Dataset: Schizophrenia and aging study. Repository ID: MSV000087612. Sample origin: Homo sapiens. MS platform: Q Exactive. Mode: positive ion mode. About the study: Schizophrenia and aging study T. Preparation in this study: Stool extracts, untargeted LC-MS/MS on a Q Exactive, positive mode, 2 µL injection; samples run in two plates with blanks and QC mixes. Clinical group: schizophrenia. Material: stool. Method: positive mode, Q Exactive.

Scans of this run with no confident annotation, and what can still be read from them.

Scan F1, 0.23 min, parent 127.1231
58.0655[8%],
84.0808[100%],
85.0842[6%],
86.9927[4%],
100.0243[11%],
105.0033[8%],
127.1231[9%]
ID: Ion formula C7H15N2+; adduct and structure open. This scan alone may not settle the call. Confidence 0.97.
Annotated peaks: m/z 127.1231 C7H15N2+ (precursor); m/z 84.0808 C5H10N+ (C2H5N lost); m/z 58.0655 C3H8N+ (C4H7N lost)

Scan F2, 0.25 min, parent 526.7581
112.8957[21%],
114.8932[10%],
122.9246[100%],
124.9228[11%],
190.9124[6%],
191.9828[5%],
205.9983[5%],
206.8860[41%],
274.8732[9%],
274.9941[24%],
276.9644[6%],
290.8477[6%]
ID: Likely inorganic or metal-containing ion. Confidence 0.80.

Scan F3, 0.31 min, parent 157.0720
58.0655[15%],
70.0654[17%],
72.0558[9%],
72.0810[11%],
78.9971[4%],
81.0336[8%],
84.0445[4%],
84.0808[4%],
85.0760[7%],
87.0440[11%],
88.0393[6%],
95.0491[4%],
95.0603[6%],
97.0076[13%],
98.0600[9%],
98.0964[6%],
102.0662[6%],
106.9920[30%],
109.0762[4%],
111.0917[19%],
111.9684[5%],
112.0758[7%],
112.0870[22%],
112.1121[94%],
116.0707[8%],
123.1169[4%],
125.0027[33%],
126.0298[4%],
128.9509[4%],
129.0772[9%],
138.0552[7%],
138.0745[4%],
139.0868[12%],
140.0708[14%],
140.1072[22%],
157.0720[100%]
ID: Tentative composition C5H9N4O2+. Possibly formed in the source. Much of the strong signal is not assigned to this ion.

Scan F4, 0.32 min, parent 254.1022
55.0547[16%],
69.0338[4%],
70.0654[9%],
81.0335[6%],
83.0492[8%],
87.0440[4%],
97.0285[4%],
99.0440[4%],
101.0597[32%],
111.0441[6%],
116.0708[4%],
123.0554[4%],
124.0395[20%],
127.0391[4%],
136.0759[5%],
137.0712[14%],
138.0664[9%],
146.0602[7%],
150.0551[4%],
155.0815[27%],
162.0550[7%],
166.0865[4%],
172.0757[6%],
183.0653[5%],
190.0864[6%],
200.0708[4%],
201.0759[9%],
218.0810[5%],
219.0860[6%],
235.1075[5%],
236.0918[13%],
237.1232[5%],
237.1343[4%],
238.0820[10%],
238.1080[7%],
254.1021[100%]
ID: Ion C12H16NO5+, likely [M+H]+ of C12H15NO5; structure open. Confidence 0.74.
Annotated peaks: m/z 254.1021 C12H16NO5+ (precursor); m/z 236.0918 C12H14NO4+ (H2O lost); m/z 218.0810 C12H12NO3+ (2 H2O lost); m/z 201.0759 C9H13O5+ (C3H3N lost); m/z 200.0708 C12H10NO2+ (3 H2O lost); m/z 190.0864 C11H12NO2+ (CH2O2 + H2O lost); m/z 183.0653 C9H11O4+ (C3H5NO lost); m/z 172.0757 C11H10NO+ (CH6O4 lost); m/z 166.0865 C9H12NO2+ (C3H4O3 lost); m/z 162.0550 C9H8NO2+ (C3H8O3 lost); m/z 150.0551 C8H8NO2+; m/z 146.0602 C9H8NO+; m/z 136.0759 C8H10NO+; m/z 127.0391 C6H7O3+; m/z 124.0395 C6H6NO2+; m/z 116.0708 C5H10NO2+; m/z 111.0441 C6H7O2+; m/z 101.0597 C5H9O2+; m/z 99.0440 C5H7O2+; m/z 97.0285 C5H5O2+; m/z 87.0440 C4H7O2+; m/z 83.0492 C5H7O+; m/z 81.0335 C5H5O+; m/z 70.0654 C4H8N+; m/z 69.0338 C4H5O+; m/z 55.0547 C4H7+

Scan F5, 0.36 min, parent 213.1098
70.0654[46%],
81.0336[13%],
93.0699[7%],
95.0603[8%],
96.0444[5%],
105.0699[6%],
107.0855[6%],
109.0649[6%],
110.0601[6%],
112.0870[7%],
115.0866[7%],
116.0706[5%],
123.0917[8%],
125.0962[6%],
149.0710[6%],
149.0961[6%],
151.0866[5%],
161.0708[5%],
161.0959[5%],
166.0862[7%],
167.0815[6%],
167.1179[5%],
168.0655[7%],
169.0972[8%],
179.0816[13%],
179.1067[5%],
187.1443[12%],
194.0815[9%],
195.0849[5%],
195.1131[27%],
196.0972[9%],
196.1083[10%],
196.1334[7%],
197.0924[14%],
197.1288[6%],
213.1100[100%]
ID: Small ions: 169.0972 C8H13N2O2+, 168.0655 C8H10NO3+, 167.1179 C9H15N2O+, 167.0815 C8H11N2O2+, 151.0866 C8H11N2O+, 123.0917 C7H11N2+, 112.0870 C5H10N3+, 95.0603 C5H7N2+, 70.0654 C4H8N+. Possible markers: 70.0654 (proline immonium).

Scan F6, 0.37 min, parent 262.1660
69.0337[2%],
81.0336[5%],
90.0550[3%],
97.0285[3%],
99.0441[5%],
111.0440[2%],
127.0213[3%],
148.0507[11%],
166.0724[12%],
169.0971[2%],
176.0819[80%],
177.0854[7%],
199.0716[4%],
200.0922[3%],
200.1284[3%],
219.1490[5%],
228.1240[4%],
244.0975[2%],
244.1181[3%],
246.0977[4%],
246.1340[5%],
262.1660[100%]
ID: Ion C13H20N5O+, likely [M+H]+ of C13H19N5O; structure open. This scan alone may not settle the call. Confidence 0.92.
Annotated peaks: m/z 262.1660 C13H20N5O+ (precursor); m/z 228.1240 C12H14N5+ (CH6O lost); m/z 176.0819 C9H10N3O+ (C4H10N2 lost); m/z 166.0724 C6H8N5O+ (C7H12 lost); m/z 148.0507 C7H6N3O+; m/z 81.0336 C5H5O+
Ranked candidates for C13H19N5O [M+H]+: O=c1n(CCCN2CCNCC2)nc2ccccn12 (in silico) (0.13); something else (0.87)

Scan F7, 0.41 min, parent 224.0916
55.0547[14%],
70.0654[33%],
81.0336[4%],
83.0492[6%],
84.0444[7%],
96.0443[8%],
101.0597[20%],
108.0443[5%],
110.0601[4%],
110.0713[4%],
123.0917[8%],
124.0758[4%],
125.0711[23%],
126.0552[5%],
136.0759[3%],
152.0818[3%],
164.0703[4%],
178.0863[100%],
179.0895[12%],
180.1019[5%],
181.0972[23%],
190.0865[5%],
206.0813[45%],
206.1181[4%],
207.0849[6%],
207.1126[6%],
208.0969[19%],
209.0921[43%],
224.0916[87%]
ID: Ion C11H14NO4+, likely [M+H]+ of C11H13NO4; structure open. Confidence 0.79.
Annotated peaks: m/z 224.0916 C11H14NO4+ (precursor); m/z 206.0813 C11H12NO3+ (H2O lost); m/z 180.1019 C10H14NO2+ (CO2 lost); m/z 178.0863 C10H12NO2+ (CH2O2 lost); m/z 126.0552 C6H8NO2+ (C5H6O2 lost); m/z 108.0443 C6H6NO+; m/z 101.0597 C5H9O2+; m/z 96.0443 C5H6NO+; m/z 84.0444 C4H6NO+; m/z 83.0492 C5H7O+; m/z 81.0336 C5H5O+; m/z 70.0654 C4H8N+; m/z 55.0547 C4H7+

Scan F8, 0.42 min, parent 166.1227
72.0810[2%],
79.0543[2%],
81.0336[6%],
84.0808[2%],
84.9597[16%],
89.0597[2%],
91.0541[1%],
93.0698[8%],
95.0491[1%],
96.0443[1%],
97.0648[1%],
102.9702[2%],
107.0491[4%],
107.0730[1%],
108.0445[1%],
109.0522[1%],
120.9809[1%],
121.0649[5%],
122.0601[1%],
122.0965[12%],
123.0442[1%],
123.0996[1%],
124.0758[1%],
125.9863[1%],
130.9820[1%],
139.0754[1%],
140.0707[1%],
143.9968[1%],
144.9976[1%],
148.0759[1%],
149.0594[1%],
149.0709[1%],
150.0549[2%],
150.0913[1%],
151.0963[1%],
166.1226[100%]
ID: Tentative composition C10H16NO+. Confidence 0.81.
Annotated peaks: m/z 166.1226 C10H16NO+ (precursor); m/z 150.0913 C9H12NO+ (CH4 lost); m/z 122.0965 C8H12N+ (C2H4O lost); m/z 122.0601 C7H8NO+ (C3H8 lost); m/z 121.0649 C8H9O+ (C2H7N lost); m/z 107.0491 C7H7O+ (C3H9N lost); m/z 97.0648 C6H9O+ (C4H7N lost); m/z 96.0443 C5H6NO+ (C5H10 lost); m/z 93.0698 C7H9+ (C3H7NO lost); m/z 91.0541 C7H7+ (C3H9NO lost); m/z 84.0808 C5H10N+ (C5H6O lost); m/z 81.0336 C5H5O+ (C5H11N lost); m/z 79.0543 C6H7+ (C4H9NO lost); m/z 72.0810 C4H10N+ (C6H6O lost)
